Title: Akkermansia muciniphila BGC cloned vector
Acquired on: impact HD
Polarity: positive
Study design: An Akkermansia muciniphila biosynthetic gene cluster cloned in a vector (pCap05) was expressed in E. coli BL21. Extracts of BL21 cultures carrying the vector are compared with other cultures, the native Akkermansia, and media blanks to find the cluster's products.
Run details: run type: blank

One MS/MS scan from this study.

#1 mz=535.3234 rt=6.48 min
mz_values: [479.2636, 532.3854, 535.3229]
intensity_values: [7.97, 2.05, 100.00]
label: ["C24H40NaO8+ (C4H8 lost)", null, "C28H48NaO8+ precursor"]
ID: Composition C28H48NaO8+; not identified further.
